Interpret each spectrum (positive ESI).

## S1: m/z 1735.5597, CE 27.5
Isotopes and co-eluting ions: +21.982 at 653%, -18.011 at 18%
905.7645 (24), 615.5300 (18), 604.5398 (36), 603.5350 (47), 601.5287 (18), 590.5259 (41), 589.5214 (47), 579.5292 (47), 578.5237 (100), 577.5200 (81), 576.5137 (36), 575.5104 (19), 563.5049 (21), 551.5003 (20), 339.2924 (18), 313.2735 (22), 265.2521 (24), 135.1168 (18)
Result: The ion is C110H208NO12+. Another ion of the same compound would help confirm this. Some main peaks are unassigned, so the spectrum may be mixed. RT 1256 s.

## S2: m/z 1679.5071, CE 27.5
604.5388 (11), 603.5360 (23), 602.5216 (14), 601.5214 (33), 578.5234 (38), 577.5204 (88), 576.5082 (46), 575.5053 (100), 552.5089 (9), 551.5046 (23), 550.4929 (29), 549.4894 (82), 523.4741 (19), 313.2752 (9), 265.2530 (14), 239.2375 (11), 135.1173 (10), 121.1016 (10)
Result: The ion is C106H200NO12+. Another ion of the same compound would help confirm this. Some main peaks are unassigned, so the spectrum may be mixed. RT 1249 s.

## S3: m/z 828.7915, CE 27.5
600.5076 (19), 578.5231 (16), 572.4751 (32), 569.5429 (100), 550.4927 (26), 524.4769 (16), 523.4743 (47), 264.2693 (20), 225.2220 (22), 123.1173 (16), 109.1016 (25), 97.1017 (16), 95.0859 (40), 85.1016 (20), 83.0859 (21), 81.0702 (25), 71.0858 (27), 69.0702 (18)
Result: Low-mass fragments fit 123.1173 C9H15+, 109.1016 C8H13+, 97.1017 C7H13+, 95.0859 C7H11+, 85.1016 C6H13+, 83.0859 C6H11+, 81.0702 C6H9+, 71.0858 C5H11+, 69.0702 C5H9+. The spectrum may be mixed. RT 1248 s.

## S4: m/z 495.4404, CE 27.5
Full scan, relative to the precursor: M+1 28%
495.4421 (60, C31H59O4+ precursor), 239.2375 (8, C16H31O+), 211.2059 (17, C14H27O+), 183.1751 (20, C12H23O+), 137.1330 (9, C10H17+), 123.1172 (24, C9H15+), 111.1173 (12, C8H15+), 109.1016 (61, C8H13+), 97.1015 (23, C7H13+), 95.0858 (87, C7H11+), 85.1014 (62, C6H13+), 83.0857 (39, C6H11+), 81.0702 (42, C6H9+), 71.0858 (94, C5H11+), 69.0702 (23, C5H9+), 67.0546 (17, C5H7+), 57.0704 (100, C4H9+), 55.0547 (5, C4H7+)
Result: Tentative composition C31H59O4+. RT 1259 s.

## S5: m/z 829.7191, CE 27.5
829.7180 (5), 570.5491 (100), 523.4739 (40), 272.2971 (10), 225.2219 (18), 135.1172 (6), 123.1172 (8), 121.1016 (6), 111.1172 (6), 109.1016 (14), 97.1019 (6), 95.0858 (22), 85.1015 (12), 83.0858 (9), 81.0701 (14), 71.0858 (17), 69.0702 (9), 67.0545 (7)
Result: Low-mass fragments fit 135.1172 C10H15+, 123.1172 C9H15+, 121.1016 C9H13+, 111.1172 C8H15+, 109.1016 C8H13+, 97.1019 C7H13+, 95.0858 C7H11+, 85.1015 C6H13+, 83.0858 C6H11+, 81.0701 C6H9+, 71.0858 C5H11+, 69.0702 C5H9+, 67.0545 C5H7+. The spectrum may be mixed. RT 1248 s.

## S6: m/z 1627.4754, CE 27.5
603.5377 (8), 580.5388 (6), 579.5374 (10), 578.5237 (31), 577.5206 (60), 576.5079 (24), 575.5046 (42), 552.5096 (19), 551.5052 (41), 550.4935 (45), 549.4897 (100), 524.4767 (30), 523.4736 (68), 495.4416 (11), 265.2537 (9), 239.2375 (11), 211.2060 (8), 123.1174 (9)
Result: The ion is C102H196NO12+. Another ion of the same compound would help confirm this. Some main peaks are unassigned, so the spectrum may be mixed. RT 1250 s.

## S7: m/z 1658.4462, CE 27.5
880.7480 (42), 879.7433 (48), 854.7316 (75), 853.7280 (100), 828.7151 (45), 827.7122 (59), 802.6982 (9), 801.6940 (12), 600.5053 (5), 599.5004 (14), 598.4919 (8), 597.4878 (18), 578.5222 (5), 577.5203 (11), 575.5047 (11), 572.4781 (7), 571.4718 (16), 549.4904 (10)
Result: Tentative composition C106H193O12+. Another ion of the same compound would help confirm this. Some main peaks are unassigned, so the spectrum may be mixed. RT 1250 s.

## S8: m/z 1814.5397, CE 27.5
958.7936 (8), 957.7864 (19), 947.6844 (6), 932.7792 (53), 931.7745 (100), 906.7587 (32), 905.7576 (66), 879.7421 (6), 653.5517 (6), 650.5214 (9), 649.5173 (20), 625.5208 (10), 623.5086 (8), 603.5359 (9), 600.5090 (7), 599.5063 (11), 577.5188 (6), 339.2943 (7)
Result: Tentative composition C118H205O12+. Another ion of the same compound would help confirm this. Some main peaks are unassigned, so the spectrum may be mixed. RT 1259 s.

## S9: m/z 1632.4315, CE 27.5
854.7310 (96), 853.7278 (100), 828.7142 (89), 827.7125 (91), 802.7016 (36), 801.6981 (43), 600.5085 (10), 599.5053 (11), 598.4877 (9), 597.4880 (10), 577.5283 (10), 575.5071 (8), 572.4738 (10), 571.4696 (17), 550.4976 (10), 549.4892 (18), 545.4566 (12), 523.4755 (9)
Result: The ion is C102H192NaO12+. Another ion of the same compound would help confirm this. Some main peaks are unassigned, so the spectrum may be mixed. RT 1250 s.

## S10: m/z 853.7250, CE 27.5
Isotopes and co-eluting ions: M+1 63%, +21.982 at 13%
853.7285 (100, C53H98NaO6+ precursor), 599.5021 (10), 597.4850 (20, C37H66NaO4+), 580.5328 (11), 579.5270 (13), 577.5217 (10), 575.5038 (17), 571.4732 (14), 553.5135 (7), 549.4872 (10), 109.1016 (9, C8H13+), 97.1016 (8, C7H13+), 95.0858 (17, C7H11+), 91.9527 (14), 83.0857 (11, C6H11+), 81.0702 (11, C6H9+), 71.0856 (8, C5H11+), 69.0703 (7, C5H9+)
Result: C53H98NaO6+; most likely C53H98O6 as [M+Na]+. No structure assigned. Likely class: Glycerolipids. This scan alone may not settle the call. RT 1258 s.

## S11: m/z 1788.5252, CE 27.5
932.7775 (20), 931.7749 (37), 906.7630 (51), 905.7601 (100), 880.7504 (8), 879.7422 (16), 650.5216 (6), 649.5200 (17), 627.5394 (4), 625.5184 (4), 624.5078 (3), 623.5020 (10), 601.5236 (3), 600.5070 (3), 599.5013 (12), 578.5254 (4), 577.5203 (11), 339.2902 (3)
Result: The ion is C114H204NaO12+. Another ion of the same compound would help confirm this. Some main peaks are unassigned, so the spectrum may be mixed. RT 1255 s.

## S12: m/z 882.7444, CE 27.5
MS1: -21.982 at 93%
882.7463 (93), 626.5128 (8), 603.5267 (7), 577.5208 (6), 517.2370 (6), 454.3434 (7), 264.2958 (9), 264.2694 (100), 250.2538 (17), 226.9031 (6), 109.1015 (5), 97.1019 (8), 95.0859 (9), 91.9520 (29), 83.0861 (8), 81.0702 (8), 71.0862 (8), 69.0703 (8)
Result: Low-mass fragments fit 109.1015 C8H13+, 97.1019 C7H13+, 95.0859 C7H11+, 83.0861 C6H11+, 81.0702 C6H9+, 71.0862 C5H11+, 69.0703 C5H9+. RT 1256 s.

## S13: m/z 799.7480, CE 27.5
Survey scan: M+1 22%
582.5482 (25, C36H72NO4+), 581.5417 (25), 554.5157 (37, C34H68NO4+), 553.5120 (45), 526.4827 (76, C32H64NO4+), 525.4808 (100), 524.4767 (57), 497.4478 (36), 110.1050 (27), 109.1016 (54, C8H13+), 97.1016 (32, C7H13+), 96.0891 (27), 95.0858 (63, C7H11+), 91.9505 (46), 85.1014 (52, C6H13+), 81.0702 (36, C6H9+), 71.0859 (64, C5H11+), 57.0704 (71, C4H9+)
Result: Tentative composition C48H99N2O6+. Another ion of the same compound would help confirm this. RT 1250 s.

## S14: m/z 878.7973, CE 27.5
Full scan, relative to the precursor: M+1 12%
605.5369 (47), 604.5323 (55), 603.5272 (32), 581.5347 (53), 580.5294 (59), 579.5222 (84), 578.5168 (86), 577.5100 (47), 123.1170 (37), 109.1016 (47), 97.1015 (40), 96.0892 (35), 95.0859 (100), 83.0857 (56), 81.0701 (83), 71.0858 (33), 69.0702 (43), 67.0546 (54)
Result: Low-mass fragments fit 123.1170 C9H15+, 109.1016 C8H13+, 97.1015 C7H13+, 95.0859 C7H11+, 83.0857 C6H11+, 81.0701 C6H9+, 71.0858 C5H11+, 69.0702 C5H9+, 67.0546 C5H7+. RT 1252 s.

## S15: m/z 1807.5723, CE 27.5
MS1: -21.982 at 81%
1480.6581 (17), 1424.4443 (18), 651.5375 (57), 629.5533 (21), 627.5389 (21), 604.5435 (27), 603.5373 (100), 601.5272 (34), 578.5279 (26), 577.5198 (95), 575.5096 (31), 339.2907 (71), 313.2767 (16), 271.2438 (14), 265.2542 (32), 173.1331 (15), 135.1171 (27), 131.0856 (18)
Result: The ion is C116H208NO12+. Another ion of the same compound would help confirm this. Some main peaks are unassigned, so the spectrum may be mixed. RT 1248 s.

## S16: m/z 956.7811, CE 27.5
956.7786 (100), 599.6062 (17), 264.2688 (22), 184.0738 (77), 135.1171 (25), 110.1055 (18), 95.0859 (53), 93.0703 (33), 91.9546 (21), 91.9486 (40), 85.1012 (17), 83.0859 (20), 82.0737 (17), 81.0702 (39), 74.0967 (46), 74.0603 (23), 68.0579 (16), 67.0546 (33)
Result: Low-mass fragments fit 135.1171 C10H15+, 95.0859 C7H11+, 93.0703 C7H9+, 85.1012 C6H13+, 83.0859 C6H11+, 81.0702 C6H9+, 74.0967 C4H12N+, 74.0603 C3H8NO+, 67.0546 C5H7+. RT 1256 s.

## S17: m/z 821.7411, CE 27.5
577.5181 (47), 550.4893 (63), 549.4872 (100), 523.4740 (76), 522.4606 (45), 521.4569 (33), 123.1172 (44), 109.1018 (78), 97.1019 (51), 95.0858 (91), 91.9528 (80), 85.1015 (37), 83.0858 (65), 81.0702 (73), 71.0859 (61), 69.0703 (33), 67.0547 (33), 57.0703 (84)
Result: Tentative composition C51H98NO6+. What was isolated is the M+1 isotope of that ion. RT 1253 s.

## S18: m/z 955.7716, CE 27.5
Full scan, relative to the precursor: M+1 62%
955.7732 (100, C61H104NaO6+ precursor), 673.5198 (16), 656.5632 (11), 655.5614 (12, C41H76NaO4+), 605.5439 (13), 603.5320 (11), 339.2912 (10, C21H39O3+), 135.1176 (12, C10H15+), 121.1014 (17, C9H13+), 109.1018 (13, C8H13+), 107.0861 (9, C8H11+), 97.1016 (9, C7H13+), 95.0859 (30, C7H11+), 93.0703 (13, C7H9+), 83.0857 (15, C6H11+), 81.0701 (32, C6H9+), 69.0701 (16, C5H9+), 67.0545 (21, C5H7+)
Result: Tentative composition C61H104NaO6+. RT 1253 s.

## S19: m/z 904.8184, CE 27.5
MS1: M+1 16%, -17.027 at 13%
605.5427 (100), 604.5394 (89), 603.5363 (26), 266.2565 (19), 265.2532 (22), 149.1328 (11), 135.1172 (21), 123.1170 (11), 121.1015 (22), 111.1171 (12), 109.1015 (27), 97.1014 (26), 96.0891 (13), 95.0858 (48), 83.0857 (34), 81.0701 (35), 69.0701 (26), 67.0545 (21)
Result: Tentative composition C57H108NO6+. What was isolated is the M+2 isotope of that ion. RT 1258 s.

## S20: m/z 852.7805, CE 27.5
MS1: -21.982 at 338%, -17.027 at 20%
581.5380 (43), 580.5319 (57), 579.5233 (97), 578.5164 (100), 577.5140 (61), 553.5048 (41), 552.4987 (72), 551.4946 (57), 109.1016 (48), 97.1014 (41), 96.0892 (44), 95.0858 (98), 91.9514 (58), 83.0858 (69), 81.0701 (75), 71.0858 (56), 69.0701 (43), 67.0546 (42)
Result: Low-mass fragments fit 109.1016 C8H13+, 97.1014 C7H13+, 95.0858 C7H11+, 83.0858 C6H11+, 81.0701 C6H9+, 71.0858 C5H11+, 69.0701 C5H9+, 67.0546 C5H7+. RT 1250 s.

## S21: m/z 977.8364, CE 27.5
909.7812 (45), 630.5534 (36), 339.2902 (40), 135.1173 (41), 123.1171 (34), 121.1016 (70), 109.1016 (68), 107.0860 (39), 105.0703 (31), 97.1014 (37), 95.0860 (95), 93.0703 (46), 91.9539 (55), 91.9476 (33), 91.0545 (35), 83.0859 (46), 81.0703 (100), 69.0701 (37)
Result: Tentative composition C63H110NO6+. What was isolated is the M+1 isotope of that ion. RT 1259 s.

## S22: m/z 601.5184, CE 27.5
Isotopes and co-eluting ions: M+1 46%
601.5203 (54, C39H69O4+ precursor), 149.1329 (21, C11H17+), 135.1173 (30, C10H15+), 123.1171 (27, C9H15+), 121.1016 (40, C9H13+), 109.1016 (57, C8H13+), 107.0859 (26, C8H11+), 97.1015 (41, C7H13+), 95.0858 (100, C7H11+), 93.0702 (32, C7H9+), 91.9544 (17), 83.0858 (44, C6H11+), 81.0702 (93, C6H9+), 79.0545 (17, C6H7+), 69.0702 (47, C5H9+), 67.0546 (67, C5H7+), 57.0704 (18, C4H9+), 55.0547 (17, C4H7+)
Result: C39H69O4+; most likely C39H70O5 as [M+H-H2O]+. No structure assigned. Likely class: Glycerolipids. RT 1250 s.

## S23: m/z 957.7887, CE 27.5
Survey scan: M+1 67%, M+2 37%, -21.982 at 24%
957.7908 (100, C61H106NaO6+ precursor), 701.5515 (5, C45H74NaO4+), 675.5348 (17), 653.5522 (7), 651.5353 (3), 625.5197 (4), 599.5067 (4), 577.5217 (4), 184.0747 (4), 121.1012 (3, C9H13+), 97.1018 (4, C7H13+), 95.0861 (5, C7H11+), 93.0705 (4, C7H9+), 91.9547 (5), 91.9482 (6), 83.0858 (4, C6H11+), 81.0704 (5, C6H9+), 69.0703 (4, C5H9+)
Result: Tentative composition C61H106NaO6+. RT 1255 s.

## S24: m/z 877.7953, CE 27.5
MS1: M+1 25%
604.5341 (66, C38H70NO4+), 603.5287 (55, C34H71N2O6+), 580.5306 (37, C36H70NO4+), 579.5275 (49), 578.5193 (90, C36H68NO4+), 577.5148 (73, C32H69N2O6+), 135.1173 (30, C10H15+), 121.1015 (31, C9H13+), 110.1048 (31), 109.1016 (56, C8H13+), 97.1016 (40, C7H13+), 95.0858 (100, C7H11+), 91.9507 (51), 83.0857 (51, C6H11+), 81.0702 (78, C6H9+), 71.0857 (35, C5H11+), 69.0702 (45, C5H9+), 67.0546 (40, C5H7+)
Result: Tentative composition C54H105N2O6+. Another ion of the same compound would help confirm this. RT 1255 s.

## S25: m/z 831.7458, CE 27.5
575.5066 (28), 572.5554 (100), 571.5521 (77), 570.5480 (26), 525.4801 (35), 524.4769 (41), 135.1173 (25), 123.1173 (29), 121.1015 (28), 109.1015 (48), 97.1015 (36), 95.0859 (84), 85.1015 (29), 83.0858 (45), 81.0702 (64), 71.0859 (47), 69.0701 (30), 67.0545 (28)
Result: Low-mass fragments fit 135.1173 C10H15+, 123.1173 C9H15+, 121.1015 C9H13+, 109.1015 C8H13+, 97.1015 C7H13+, 95.0859 C7H11+, 85.1015 C6H13+, 83.0858 C6H11+, 81.0702 C6H9+, 71.0859 C5H11+, 69.0701 C5H9+, 67.0545 C5H7+. The spectrum may be mixed. RT 1248 s.

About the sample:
Species: Mus musculus
MS platform: Thermo Q Exactive Orbitrap
Sample metadata: material: blood plasma; medium: linoleic acid-enriched diet; treatment: vehicle; chromatography: Reversed phase; Thermo Acclaim C30 (150 x 2.1mm,3um); diet: LA; sample source: Plasma
Dataset: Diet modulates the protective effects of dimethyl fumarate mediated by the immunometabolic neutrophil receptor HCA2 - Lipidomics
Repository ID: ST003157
